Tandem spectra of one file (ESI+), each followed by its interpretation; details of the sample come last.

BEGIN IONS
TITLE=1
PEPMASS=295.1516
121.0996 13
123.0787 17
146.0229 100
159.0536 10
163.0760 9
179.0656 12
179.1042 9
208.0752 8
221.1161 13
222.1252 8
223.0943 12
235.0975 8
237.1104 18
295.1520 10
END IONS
Ion formula probably C16H23O5+. This scan alone may not settle the call. Some main peaks are unassigned, so the spectrum may be mixed. tR 3.5 min.

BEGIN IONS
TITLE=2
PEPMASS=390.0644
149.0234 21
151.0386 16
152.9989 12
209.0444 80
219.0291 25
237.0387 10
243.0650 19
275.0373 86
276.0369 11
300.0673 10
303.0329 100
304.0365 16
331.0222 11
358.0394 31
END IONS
Ion C18H16NO7S+, likely [M+H]+ of C18H15NO7S; structure open. tR 3.9 min.
Peak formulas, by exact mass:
- 358.0394 = C17H12NO6S+ loss of CH4O
- 303.0329 = C15H11O5S+ loss of C3H5NO2
- 300.0673 = C16H14NO3S+ loss of C2H2O4
- 275.0373 = C14H11O4S+
- 243.0650 = C14H11O4+
- 237.0387 = C11H9O6+
- 219.0291 = C11H7O5+
- 209.0444 = C10H9O5+
- 152.9989 = C7H5O2S+
- 151.0386 = C8H7O3+
- 149.0234 = C8H5O3+

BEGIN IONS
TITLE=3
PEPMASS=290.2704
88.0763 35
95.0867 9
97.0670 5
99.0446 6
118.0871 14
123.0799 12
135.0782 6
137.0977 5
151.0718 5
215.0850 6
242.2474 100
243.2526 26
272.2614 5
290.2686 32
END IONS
Ion formula probably C16H36NO3+. This scan alone may not settle the call. tR 4.1 min.
Peak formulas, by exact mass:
- 290.2686 = C16H36NO3+ (precursor)
- 242.2474 = C15H32NO+ loss of CH4O2
- 123.0799 = C8H11O+
- 118.0871 = C5H12NO2+
- 99.0446 = C5H7O2+
- 88.0763 = C4H10NO+
Candidates, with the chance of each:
- 16-hydroxypalmitic acid, O=C(O)CCCCCCCCCCCCCCCO as [M+NH4]+, p=13%
- N,N-bis(2-hydroxyethyl)dodecan-1-amine oxide, CCCCCCCCCCCC[N+]([O-])(CCO)CCO as [M+H]+, p=3%
- other, p=84%

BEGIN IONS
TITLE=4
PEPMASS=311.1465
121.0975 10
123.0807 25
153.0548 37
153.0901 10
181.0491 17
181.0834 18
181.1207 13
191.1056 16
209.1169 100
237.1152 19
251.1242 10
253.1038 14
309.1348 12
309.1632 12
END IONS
Ion formula probably C14H24NaO6+. tR 4.3 min.
Peak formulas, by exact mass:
- 253.1038 = C11H18NaO5+ loss of C3H6O
- 251.1242 = C12H20NaO4+ loss of C2H4O2
- 209.1169 = C12H17O3+
- 191.1056 = C12H15O2+
- 153.0901 = C9H13O2+
- 153.0548 = C8H9O3+
- 123.0807 = C8H11O+

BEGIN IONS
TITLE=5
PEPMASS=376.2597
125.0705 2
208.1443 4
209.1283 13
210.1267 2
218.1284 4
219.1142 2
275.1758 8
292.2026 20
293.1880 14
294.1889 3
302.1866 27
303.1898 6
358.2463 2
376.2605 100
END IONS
Likely CC(C)(C)C(=O)Nc1cc(NC(=O)C(C)(C)C)cc(NC(=O)C(C)(C)C)c1 (C21H33N3O3, [M+H]+). Likely class: Benzene and substituted derivatives. tR 4.4 min.
Peak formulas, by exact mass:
- 376.2605 = C21H34N3O3+ (precursor)
- 358.2463 = C21H32N3O2+ loss of H2O
- 302.1866 = C17H24N3O2+ loss of C4H10O
- 275.1758 = C16H23N2O2+
- 218.1284 = C12H16N3O+
- 209.1283 = C11H17N2O2+
- 208.1443 = C11H18N3O+
- 125.0705 = C6H9N2O+
Candidates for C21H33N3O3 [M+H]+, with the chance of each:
- CC(C)(C)C(=O)Nc1cc(NC(=O)C(C)(C)C)cc(NC(=O)C(C)(C)C)c1, p=70%
- other, p=30%

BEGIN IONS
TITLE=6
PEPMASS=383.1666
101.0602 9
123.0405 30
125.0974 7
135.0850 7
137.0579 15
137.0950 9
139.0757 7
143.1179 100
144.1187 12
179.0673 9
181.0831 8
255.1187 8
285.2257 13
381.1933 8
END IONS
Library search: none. Formula: undetermined. Low-mass fragments fit 101.0602 C5H9O2+. tR 4.5 min.

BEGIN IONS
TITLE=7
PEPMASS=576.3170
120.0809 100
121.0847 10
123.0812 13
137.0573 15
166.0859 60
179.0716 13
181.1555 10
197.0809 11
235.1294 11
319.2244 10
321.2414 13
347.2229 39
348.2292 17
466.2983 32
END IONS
Likely Viridiofungin B, CCCCCCCC(=O)CCCCCCC=CC(C(=O)NC(Cc1ccccc1)C(=O)O)C(O)(CC(=O)O)C(=O)O (C31H45NO9, [M+H]+). Likely class: Carboxylic acids and derivatives. tR 5.0 min.
Peak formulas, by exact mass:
- 347.2229 = C21H31O4+
- 321.2414 = C20H33O3+
- 319.2244 = C20H31O3+
- 166.0859 = C9H12NO2+
- 123.0812 = C8H11O+
- 120.0809 = C8H10N+ phenylalanine immonium
Candidates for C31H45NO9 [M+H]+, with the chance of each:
- Viridiofungin B, CCCCCCCC(=O)CCCCCCC=CC(C(=O)NC(Cc1ccccc1)C(=O)O)C(O)(CC(=O)O)C(=O)O, p=70%
- other, p=30%

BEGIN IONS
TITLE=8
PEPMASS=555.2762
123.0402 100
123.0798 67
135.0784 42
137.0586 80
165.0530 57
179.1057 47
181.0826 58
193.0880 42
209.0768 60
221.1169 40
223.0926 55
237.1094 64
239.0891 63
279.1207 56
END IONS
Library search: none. Formula: undetermined. tR 5.0 min.

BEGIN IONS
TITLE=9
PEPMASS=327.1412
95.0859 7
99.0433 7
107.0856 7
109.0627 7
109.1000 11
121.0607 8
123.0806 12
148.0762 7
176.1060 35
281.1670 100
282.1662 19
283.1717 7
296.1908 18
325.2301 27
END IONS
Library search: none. Formula: undetermined. Low-mass fragments fit 107.0856 C8H11+, 95.0859 C7H11+. tR 5.2 min.

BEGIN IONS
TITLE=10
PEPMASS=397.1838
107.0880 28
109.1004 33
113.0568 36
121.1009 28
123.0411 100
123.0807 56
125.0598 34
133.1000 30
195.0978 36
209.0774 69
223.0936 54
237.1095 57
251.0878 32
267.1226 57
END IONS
Ion formula probably C18H30NaO8+. This spectrum alone may not be enough to confirm it. tR 5.5 min.
Peak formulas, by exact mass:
- 267.1226 = C14H19O5+
- 251.0878 = C11H16NaO5+
- 223.0936 = C10H16NaO4+
- 133.1000 = C10H13+
- 125.0598 = C7H9O2+
- 123.0807 = C8H11O+
- 121.1009 = C9H13+
- 113.0568 = C4H10NaO2+
- 109.1004 = C8H13+

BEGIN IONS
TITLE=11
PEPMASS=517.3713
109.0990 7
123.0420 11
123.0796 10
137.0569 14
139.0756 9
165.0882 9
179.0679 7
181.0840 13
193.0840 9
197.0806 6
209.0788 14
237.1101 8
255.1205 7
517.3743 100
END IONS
Ion formula probably C26H54NaO8+. Another ion of the same compound would help confirm this. tR 5.6 min.
Peak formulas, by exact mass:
- 517.3743 = C26H54NaO8+ (precursor)
- 139.0756 = C8H11O2+
- 123.0796 = C8H11O+

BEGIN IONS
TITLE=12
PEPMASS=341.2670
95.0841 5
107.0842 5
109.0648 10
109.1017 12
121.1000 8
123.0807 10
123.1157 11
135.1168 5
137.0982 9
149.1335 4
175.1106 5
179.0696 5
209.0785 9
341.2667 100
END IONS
Ion formula probably C20H37O4+. tR 5.6 min.
Peak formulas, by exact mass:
- 341.2667 = C20H37O4+ (precursor)
- 175.1106 = C12H15O+
- 135.1168 = C10H15+
- 123.1157 = C9H15+
- 123.0807 = C8H11O+
- 121.1000 = C9H13+
- 109.1017 = C8H13+
- 109.0648 = C7H9O+
- 107.0842 = C8H11+
- 95.0841 = C7H11+

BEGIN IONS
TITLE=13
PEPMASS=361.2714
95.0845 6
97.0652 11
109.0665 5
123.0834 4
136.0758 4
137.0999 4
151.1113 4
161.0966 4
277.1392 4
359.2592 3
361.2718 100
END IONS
Ion C21H38NaO3+, likely [M+Na]+ of C21H38O3; structure open. Another ion of the same compound would help confirm this. tR 5.6 min.
Peak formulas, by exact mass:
- 361.2718 = C21H38NaO3+ (precursor)
- 161.0966 = C11H13O+
- 151.1113 = C10H15O+
- 97.0652 = C6H9O+
- 95.0845 = C7H11+

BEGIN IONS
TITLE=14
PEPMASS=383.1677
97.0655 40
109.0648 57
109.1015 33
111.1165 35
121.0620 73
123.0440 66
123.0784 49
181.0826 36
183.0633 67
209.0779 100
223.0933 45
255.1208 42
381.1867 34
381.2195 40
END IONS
Ion formula probably C17H28NaO8+. This scan alone may not settle the call. tR 5.6 min.
Peak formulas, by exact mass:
- 223.0933 = C10H16NaO4+
- 183.0633 = C7H12NaO4+
- 123.0784 = C6H12NaO+
- 121.0620 = C6H10NaO+
- 111.1165 = C8H15+
- 109.1015 = C8H13+
- 109.0648 = C7H9O+
- 97.0655 = C6H9O+

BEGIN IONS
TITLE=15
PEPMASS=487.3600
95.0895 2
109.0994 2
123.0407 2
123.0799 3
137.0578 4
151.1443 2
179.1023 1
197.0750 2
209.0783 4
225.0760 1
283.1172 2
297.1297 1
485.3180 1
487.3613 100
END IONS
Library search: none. Formula: undetermined. tR 5.6 min.

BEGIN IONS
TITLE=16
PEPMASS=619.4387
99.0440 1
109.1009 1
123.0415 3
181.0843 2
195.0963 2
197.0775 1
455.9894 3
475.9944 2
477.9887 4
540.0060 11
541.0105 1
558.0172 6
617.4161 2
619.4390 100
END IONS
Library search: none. Formula: undetermined. Low-mass fragments fit 109.1009 C8H13+. tR 5.7 min.

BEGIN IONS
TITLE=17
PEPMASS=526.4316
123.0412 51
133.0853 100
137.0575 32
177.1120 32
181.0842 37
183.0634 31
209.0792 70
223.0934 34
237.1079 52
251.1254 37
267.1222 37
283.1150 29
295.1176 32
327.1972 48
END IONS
Ion formula probably C27H60NO8+. This spectrum alone may not be enough to confirm it. tR 5.8 min.

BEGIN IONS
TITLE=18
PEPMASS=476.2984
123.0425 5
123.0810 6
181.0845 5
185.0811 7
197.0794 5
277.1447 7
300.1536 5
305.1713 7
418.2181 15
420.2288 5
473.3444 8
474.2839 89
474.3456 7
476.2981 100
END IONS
Ion formula probably C25H43NNaO6+. tR 5.9 min.

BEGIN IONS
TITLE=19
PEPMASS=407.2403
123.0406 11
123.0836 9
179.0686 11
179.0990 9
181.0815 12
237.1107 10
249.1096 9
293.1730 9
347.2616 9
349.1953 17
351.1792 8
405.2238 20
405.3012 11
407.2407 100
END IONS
Ion formula probably C21H36NaO6+. This scan alone may not settle the call. tR 5.9 min.
Peak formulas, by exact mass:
- 407.2407 = C21H36NaO6+ (precursor)
- 351.1792 = C17H28NaO6+ loss of C4H8
- 349.1953 = C18H30NaO5+ loss of C3H6O
- 249.1096 = C12H18NaO4+

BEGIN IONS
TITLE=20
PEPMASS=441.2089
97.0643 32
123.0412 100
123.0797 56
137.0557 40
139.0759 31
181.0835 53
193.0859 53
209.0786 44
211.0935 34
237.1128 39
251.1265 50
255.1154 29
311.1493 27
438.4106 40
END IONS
Ion formula probably C22H33O9+. This scan alone may not settle the call. Some main peaks are unassigned, so the spectrum may be mixed. tR 6.0 min.

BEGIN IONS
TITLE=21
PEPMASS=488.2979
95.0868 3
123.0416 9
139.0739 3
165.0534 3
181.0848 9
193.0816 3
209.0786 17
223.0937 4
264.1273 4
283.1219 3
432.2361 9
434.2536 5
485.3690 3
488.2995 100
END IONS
Ion formula probably C26H43NNaO6+. This scan alone may not settle the call. tR 6.0 min.
Peak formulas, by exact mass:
- 488.2995 = C26H43NNaO6+ (precursor)
- 432.2361 = C22H35NNaO6+ loss of C4H8
- 223.0937 = C10H16NaO4+
- 165.0534 = C9H9O3+
- 139.0739 = C8H11O2+

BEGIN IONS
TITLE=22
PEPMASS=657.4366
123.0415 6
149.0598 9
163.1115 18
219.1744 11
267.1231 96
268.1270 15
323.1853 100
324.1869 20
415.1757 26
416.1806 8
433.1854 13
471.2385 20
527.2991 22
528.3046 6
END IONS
[M+H]+ of C39H60O8; best candidate, uncertain: CC(C)(C)c1cc(CCC(=O)OCC(CO)(CO)COC(=O)CCc2cc(C(C)(C)C)c(O)c(C(C)(C)C)c2)cc(C(C)(C)C)c1O. Likely class: Benzene and substituted derivatives. tR 6.0 min.
Peak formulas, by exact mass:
- 527.2991 = C31H43O7+
- 471.2385 = C27H35O7+
- 433.1854 = C23H29O8+
- 415.1757 = C23H27O7+
- 323.1853 = C18H27O5+
- 267.1231 = C14H19O5+
- 219.1744 = C15H23O+
- 163.1115 = C11H15O+
- 149.0598 = C9H9O2+
Candidates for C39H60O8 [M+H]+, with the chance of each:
- CC(C)(C)c1cc(CCC(=O)OCC(CO)(CO)COC(=O)CCc2cc(C(C)(C)C)c(O)c(C(C)(C)C)c2)cc(C(C)(C)C)c1O, p=64%
- CC(C)(C)c1cc(CCC(=O)OCC(C)(COC(=O)CCc2cc(C(C)(C)C)c(O)c(C(C)(C)C)c2)C(O)O)cc(C(C)(C)C)c1O, p=7%
- other, p=29%

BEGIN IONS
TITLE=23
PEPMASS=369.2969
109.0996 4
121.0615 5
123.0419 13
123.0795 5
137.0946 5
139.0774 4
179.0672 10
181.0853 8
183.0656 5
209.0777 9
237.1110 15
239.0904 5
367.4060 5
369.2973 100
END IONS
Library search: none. Formula: undetermined. tR 6.1 min.

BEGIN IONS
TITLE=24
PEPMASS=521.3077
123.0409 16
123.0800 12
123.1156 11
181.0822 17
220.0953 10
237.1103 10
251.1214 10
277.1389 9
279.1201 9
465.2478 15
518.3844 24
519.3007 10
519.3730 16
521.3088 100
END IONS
Ion C27H46NaO8+, likely [M+Na]+ of C27H46O8; structure open. This scan alone may not settle the call. tR 6.3 min.
Peak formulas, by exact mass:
- 521.3088 = C27H46NaO8+ (precursor)
- 465.2478 = C23H38NaO8+ loss of C4H8
- 277.1389 = C14H22NaO4+
- 123.1156 = C9H15+
- 123.0800 = C8H11O+

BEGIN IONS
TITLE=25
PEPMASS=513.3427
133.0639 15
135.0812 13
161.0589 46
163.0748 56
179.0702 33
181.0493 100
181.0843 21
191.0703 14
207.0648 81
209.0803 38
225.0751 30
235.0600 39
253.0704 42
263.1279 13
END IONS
Ion C28H49O8+, likely [M+H]+ of C28H48O8; structure open. tR 6.4 min.
Peak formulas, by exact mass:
- 263.1279 = C15H19O4+
- 253.0704 = C12H13O6+
- 235.0600 = C12H11O5+
- 225.0751 = C11H13O5+
- 207.0648 = C11H11O4+
- 191.0703 = C11H11O3+
- 181.0493 = C9H9O4+
- 163.0748 = C10H11O2+
- 161.0589 = C10H9O2+
- 135.0812 = C9H11O+
- 133.0639 = C9H9O+

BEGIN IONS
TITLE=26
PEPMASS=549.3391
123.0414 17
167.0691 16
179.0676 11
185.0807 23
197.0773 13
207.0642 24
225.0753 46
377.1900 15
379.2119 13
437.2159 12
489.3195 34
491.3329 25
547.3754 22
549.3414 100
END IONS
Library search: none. Formula: undetermined. Mass differences fit C2H4O2 to 489.3195. tR 6.5 min.

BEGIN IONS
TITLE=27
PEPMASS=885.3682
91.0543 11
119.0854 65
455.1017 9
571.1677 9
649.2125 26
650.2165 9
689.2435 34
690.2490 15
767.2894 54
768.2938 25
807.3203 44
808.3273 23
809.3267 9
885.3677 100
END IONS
[M+H]+ of C53H58O8P2; best candidate, uncertain: CC(C)(c1ccccc1)c1ccc(OP2(=O)OCC3(CO2)COP(=O)(Oc2ccc(C(C)(C)c4ccccc4)cc2C(C)(C)c2ccccc2)OC3)c(C(C)(C)c2ccccc2)c1. tR 6.6 min.
Peak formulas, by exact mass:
- 885.3677 = C53H59O8P2+ (precursor)
- 808.3273 = C47H54O8P2+•
- 807.3203 = C47H53O8P2+ loss of C6H6
- 571.1677 = C36H28O5P+
- 119.0854 = C9H11+
- 91.0543 = C7H7+
Candidates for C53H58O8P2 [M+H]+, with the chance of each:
- CC(C)(c1ccccc1)c1ccc(OP2(=O)OCC3(CO2)COP(=O)(Oc2ccc(C(C)(C)c4ccccc4)cc2C(C)(C)c2ccccc2)OC3)c(C(C)(C)c2ccccc2)c1, p=55%
- other, p=45%

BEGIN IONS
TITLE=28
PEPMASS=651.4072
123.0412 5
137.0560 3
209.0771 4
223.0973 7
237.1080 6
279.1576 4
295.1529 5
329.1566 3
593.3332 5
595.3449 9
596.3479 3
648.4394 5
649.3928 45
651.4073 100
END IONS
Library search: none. Tentative formulas, best first: C34H60NaO10+ (score 0.14, explains 90%). Mass differences fit C4H8 to 595.3449. tR 6.7 min.

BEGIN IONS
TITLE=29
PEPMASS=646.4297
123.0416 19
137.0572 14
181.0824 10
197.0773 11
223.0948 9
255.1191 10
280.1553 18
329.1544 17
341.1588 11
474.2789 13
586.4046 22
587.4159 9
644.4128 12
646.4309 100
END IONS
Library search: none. Tentative formulas, best first: C35H61NNaO8+ (score 0.12, explains 96%). Mass differences fit C2H4O2 to 586.4046. tR 6.7 min.

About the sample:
Acquired on: impact HD
Run details: run type: blank
Title: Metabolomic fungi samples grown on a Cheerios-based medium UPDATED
Tags: Metabolomic, fungi, Microbes, Cheerios
